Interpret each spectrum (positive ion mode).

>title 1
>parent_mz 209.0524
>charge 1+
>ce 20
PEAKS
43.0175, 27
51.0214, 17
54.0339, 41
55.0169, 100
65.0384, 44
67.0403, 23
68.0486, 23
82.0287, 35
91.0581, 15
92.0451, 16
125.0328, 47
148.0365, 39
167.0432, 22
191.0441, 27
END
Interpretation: Tentative composition C9H9N2O4+. Retention 2.1 min.
Peak assignments: 43.0175 C2H3O+ loss of C7H6N2O3; 51.0214 C4H3+ loss of C5H6N2O4; 54.0339 C3H4N+ loss of C6H5NO4; 55.0169 C3H3O+ loss of C6H6N2O3; 65.0384 C5H5+ loss of C4H4N2O4; 68.0486 C4H6N+ loss of C5H3NO4; 82.0287 C4H4NO+ loss of C5H5NO3; 125.0328 C5H5N2O2+ loss of C4H4O2; 167.0432 C7H7N2O3+ loss of C2H2O; 191.0441 C9H7N2O3+ loss of H2O

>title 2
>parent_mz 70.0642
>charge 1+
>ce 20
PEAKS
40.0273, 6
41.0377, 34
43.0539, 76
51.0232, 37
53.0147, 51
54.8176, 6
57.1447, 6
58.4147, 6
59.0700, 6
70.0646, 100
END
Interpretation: The ion is C4H8N+. A better scan would help confirm this. Retention 2.1 min.
Peak assignments: 41.0377 C3H5+ loss of CH3N; 43.0539 C3H7+ loss of HCN; 70.0646 precursor

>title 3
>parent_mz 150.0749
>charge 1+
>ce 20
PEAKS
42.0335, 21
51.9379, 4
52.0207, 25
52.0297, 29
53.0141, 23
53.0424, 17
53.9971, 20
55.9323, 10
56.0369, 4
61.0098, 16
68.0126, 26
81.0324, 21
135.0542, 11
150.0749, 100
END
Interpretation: Tentative composition C5H12NO4+. A better scan would help confirm this. Retention 2.1 min.

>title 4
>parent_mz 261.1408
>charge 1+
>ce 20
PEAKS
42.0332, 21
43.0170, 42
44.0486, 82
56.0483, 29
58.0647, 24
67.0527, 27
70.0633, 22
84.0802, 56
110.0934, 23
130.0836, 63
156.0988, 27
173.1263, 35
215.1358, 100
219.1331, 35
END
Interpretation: Tentative composition C11H21N2O5+. Retention 2.1 min.
Peak assignments: 42.0332 C2H4N+; 43.0170 C2H3O+; 44.0486 C2H6N+; 56.0483 C3H6N+; 58.0647 C3H8N+; 67.0527 C5H7+ loss of C6H14N2O5; 70.0633 C4H8N+ loss of C7H13NO5; 84.0802 C5H10N+ loss of C6H11NO5; 173.1263 C8H17N2O2+ loss of C3H4O3; 215.1358 C10H19N2O3+ loss of CH2O2; 219.1331 C9H19N2O4+ loss of C2H2O

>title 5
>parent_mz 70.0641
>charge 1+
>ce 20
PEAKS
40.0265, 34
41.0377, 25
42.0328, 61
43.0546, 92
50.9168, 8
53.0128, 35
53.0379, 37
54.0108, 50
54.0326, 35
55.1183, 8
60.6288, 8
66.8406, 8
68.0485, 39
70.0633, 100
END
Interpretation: Likely formula C4H7N ([M+H]+, ion C4H8N+). Retention 2.1 min.
Possible structures for C4H7N [M+H]+ (probability): Butyronitrile, CCCC#N: 0.11; 1-Pyrroline, C1=NCCC1: 0.10; Isobutyronitrile, CC(C)C#N: 0.07; something else: 0.72
Peak assignments: 41.0377 C3H5+ loss of CH3N; 42.0328 C2H4N+ loss of C2H4; 43.0546 C3H7+ loss of HCN; 53.0379 C4H5+ loss of NH3; 54.0326 C3H4N+ loss of CH4; 70.0633 precursor

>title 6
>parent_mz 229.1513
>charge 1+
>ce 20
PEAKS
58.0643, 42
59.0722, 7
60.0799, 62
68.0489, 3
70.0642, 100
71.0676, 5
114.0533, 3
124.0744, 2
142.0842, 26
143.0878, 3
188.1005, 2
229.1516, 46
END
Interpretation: Tentative composition C11H21N2O3+. Retention 2.1 min.
Peak assignments: 58.0643 C3H8N+ loss of C8H13NO3; 60.0799 C3H10N+ loss of C8H11NO3; 70.0642 C4H8N+ loss of C7H13NO3; 142.0842 C7H12NO2+ loss of C4H9NO; 229.1516 precursor

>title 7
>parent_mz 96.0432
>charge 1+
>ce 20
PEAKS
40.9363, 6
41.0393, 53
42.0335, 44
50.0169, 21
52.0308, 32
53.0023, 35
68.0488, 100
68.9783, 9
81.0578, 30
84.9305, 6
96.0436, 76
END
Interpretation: Tentative composition C5H6NO+. Retention 2.1 min.
Peak assignments: 41.0393 C3H5+ loss of C2HNO; 42.0335 C2H4N+ loss of C3H2O; 53.0023 C3HO+ loss of C2H5N; 68.0488 C4H6N+ loss of CO; 96.0436 precursor

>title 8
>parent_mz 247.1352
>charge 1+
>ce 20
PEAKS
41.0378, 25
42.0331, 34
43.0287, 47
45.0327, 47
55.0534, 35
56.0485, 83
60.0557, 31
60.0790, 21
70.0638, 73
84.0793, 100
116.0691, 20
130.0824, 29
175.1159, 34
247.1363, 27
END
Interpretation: Fragments with one fitting formula: 60.0790 C3H10N+, 55.0534 C4H7+, 45.0327 C2H5O+, 42.0331 C2H4N+, 41.0378 C3H5+. Retention 2.1 min.

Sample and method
Organism: Homo sapiens
MS platform: Bruker TIMS tof MS
Run details: material: urine; extract: FASP filtrate; chromatography: Reversed phase; Bruker Intensity Solo 1.8 C18-2 (2.1 × 100 mm 1.8 μm 90 Å); sample source: Urine; factor: Metabolite peak Area
Title: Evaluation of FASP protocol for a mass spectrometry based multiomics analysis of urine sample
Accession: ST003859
